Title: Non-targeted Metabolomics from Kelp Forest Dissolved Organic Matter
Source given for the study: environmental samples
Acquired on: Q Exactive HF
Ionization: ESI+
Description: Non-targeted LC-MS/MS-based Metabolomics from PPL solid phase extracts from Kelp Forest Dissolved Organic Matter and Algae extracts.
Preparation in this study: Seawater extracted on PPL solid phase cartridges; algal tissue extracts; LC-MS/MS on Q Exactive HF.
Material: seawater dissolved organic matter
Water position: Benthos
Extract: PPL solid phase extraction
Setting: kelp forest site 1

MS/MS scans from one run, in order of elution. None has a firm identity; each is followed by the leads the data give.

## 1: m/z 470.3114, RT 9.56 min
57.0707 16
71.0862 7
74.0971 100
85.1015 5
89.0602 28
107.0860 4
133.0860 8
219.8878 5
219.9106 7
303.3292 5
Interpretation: Ranked ion formulas (unconfirmed): C25H44NO7+ (68% of fragment height). If C25H44NO7+: fragment formulas: 107.0860 C8H11+, 85.1015 C6H13+, 74.0971 C4H12N+, 71.0862 C5H11+, 57.0707 C4H9+.

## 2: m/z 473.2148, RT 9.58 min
74.0971 16
81.0705 6 C6H9+
93.0703 5 C7H9+
95.0861 6 C7H11+
109.1014 6 C8H13+
119.0856 5 C9H11+
157.1011 5 C12H13+
385.1250 36
400.1516 11 C20H25NaO7+•
473.2155 100 precursor
Interpretation: Ion formula probably C24H34NaO8+.

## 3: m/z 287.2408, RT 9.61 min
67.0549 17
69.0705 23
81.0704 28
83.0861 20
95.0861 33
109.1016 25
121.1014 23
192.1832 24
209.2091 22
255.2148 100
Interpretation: Ion formula probably C16H32NO3+. The selected precursor is its M+1 isotope peak.

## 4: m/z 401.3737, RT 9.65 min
57.0705 11 C4H9+
74.0970 100 C4H12N+
81.0703 5 C6H9+
93.0701 3
95.0858 4
99.0806 3
109.1015 3
121.1011 3
279.2306 3
298.3010 3
Interpretation: Ion formula probably C23H49N2O3+.

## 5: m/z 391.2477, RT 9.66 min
74.0970 16
81.0704 16 C6H9+
93.0702 16 C7H9+
95.0861 32 C7H11+
107.0856 19 C8H11+
119.0854 24 C9H11+
145.1010 19 C11H13+
187.1482 100 C14H19+
220.1924 16
313.2165 23 C21H29O2+ (loss of C2H6O3)
Interpretation: Likely formula C23H34O5 ([M+H]+, ion C23H35O5+).
Chance of each structure: ALFADOLONE (aDOLONE) ACETATE, BP STANDARD, CC(=O)OCC(=O)C1CCC2C3CCC4CC(O)CCC4(C)C3C(=O)CC12C as [M+H]+, p=0.16; CC(=O)OC1C=CC(C)C(C(C)=CC=CC(C)C)OC(=O)CC(O)CCC1(C)O as [M+H-H2O]+, p=0.03; something else, p=0.81

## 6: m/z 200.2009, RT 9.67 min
57.0706 8 C4H9+ (loss of C8H17NO)
69.0705 1 C5H9+ (loss of C7H17NO)
71.0861 3 C5H11+ (loss of C7H15NO)
74.0606 5 C3H8NO+ (loss of C9H18)
83.0861 1 C6H11+ (loss of C6H15NO)
88.0762 18 C4H10NO+ (loss of C8H16)
102.0917 10 C5H12NO+ (loss of C7H14)
116.1072 3 C6H14NO+ (loss of C6H12)
130.1227 1 C7H16NO+ (loss of C5H10)
200.2008 100 precursor
Interpretation: [M+H]+ of C12H25NO; probably Dodecanamide, CCCCCCCCCCCC(N)=O or a near isomer.
Chance of each structure for C12H25NO [M+H]+: Dodecanamide, CCCCCCCCCCCC(N)=O, p=0.76; something else, p=0.24

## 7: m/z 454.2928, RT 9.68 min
57.0705 14 C4H9+
71.0861 4
74.0970 100 C4H12N+
83.0861 4
89.0604 4 C4H9O2+
95.0857 4 C7H11+
109.1018 4
217.0498 15
303.3283 5
313.2750 12 C19H37O3+ (loss of C2H8NO4P)
Interpretation: Likely formula C21H44NO7P ([M+H]+, ion C21H45NO7P+).

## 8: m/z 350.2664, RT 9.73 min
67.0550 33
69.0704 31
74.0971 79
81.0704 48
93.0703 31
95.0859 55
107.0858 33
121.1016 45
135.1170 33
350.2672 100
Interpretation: Small ions: 135.1170 C10H15+, 121.1016 C9H13+, 107.0858 C8H11+, 95.0859 C7H11+, 93.0703 C7H9+, 81.0704 C6H9+, 74.0971 C4H12N+, 69.0704 C5H9+.
